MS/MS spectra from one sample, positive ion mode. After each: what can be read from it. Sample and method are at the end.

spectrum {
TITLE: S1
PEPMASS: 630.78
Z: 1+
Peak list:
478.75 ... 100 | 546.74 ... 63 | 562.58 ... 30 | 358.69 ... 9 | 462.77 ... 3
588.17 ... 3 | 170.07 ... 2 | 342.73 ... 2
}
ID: Likely inorganic or metal-containing ion. Retention 10.8 min. Collision energy 35.

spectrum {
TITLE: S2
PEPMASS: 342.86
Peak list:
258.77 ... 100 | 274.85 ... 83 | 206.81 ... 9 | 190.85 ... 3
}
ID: Likely inorganic or metal-containing ion. Retention 10.9 min. Collision energy 35.

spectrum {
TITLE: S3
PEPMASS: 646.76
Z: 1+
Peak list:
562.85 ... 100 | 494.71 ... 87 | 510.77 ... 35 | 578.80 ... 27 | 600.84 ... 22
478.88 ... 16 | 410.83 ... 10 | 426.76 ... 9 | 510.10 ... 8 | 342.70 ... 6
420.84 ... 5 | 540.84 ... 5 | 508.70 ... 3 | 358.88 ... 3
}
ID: Likely inorganic or metal-containing ion. Retention 10.9 min. Collision energy 35.

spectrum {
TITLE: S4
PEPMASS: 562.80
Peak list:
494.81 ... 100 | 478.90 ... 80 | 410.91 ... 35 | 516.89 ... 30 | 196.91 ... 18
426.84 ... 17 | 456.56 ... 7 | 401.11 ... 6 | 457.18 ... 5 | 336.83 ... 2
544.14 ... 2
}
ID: Likely inorganic or metal-containing ion. Retention 11.0 min. Collision energy 35.

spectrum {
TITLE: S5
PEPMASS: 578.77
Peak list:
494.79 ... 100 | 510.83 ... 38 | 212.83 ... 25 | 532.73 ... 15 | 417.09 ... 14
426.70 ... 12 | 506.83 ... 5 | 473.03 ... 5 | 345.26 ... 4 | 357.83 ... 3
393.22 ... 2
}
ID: Likely inorganic or metal-containing ion. Retention 11.1 min. Collision energy 35.

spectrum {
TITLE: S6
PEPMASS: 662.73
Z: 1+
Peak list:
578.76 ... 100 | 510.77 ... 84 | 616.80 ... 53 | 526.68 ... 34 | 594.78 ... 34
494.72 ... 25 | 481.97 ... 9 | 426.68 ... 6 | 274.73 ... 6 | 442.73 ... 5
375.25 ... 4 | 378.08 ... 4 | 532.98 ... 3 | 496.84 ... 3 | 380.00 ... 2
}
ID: Likely inorganic or metal-containing ion. Retention 11.1 min. Collision energy 35.

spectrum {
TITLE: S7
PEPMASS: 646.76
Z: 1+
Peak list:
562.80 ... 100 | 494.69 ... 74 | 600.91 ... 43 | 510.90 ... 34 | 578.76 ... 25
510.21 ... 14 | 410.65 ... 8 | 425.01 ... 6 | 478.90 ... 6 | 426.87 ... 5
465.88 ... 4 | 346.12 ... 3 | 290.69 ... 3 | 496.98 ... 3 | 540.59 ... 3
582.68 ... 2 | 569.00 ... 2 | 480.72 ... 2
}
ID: Likely inorganic or metal-containing ion. Retention 11.1 min. Collision energy 35.

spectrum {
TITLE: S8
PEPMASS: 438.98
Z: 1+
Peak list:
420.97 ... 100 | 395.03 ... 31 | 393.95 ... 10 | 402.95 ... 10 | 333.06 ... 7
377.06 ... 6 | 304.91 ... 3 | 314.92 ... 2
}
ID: Likely inorganic or metal-containing ion. Retention 13.6 min. Collision energy 35.

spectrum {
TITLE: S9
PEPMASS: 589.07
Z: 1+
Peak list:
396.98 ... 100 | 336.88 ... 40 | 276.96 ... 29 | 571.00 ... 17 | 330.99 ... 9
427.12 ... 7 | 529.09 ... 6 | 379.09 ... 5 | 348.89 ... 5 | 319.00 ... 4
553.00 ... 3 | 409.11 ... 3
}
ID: Likely inorganic or metal-containing ion. Retention 14.0 min. Collision energy 35.

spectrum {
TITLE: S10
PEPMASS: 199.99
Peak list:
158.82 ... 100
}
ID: Likely inorganic or metal-containing ion. Retention 22.9 min. Collision energy 35.

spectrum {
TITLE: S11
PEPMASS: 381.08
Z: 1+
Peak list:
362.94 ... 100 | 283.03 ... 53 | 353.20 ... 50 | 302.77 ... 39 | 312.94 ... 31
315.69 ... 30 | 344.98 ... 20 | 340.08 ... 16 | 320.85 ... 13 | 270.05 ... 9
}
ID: Likely inorganic or metal-containing ion. Retention 25.5 min. Collision energy 35.

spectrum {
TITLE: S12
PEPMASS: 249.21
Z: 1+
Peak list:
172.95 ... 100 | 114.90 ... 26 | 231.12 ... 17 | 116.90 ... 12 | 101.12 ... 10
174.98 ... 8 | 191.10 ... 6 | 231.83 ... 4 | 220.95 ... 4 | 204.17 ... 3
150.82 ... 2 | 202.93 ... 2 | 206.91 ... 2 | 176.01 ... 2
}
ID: Likely inorganic or metal-containing ion. A better scan would help confirm this. Retention 25.8 min. Collision energy 35.

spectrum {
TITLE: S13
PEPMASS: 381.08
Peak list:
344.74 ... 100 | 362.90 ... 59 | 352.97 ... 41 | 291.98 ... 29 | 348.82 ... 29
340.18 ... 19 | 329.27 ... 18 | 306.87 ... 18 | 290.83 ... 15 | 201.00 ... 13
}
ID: Likely inorganic or metal-containing ion. Retention 26.0 min. Collision energy 35.

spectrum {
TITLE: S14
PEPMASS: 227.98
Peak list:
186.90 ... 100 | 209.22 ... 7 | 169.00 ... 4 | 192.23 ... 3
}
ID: Likely inorganic or metal-containing ion. Retention 26.1 min. Collision energy 35.

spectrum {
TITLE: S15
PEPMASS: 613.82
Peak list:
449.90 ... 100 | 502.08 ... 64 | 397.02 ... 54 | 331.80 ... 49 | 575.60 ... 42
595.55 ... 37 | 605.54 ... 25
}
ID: Likely inorganic or metal-containing ion. Retention 27.0 min. Collision energy 35.

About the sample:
Listed for the study as a whole: food metagenome, blank sample
Mass spectrometer: LTQ-FT (Thermo Fisher Scientific)
Sample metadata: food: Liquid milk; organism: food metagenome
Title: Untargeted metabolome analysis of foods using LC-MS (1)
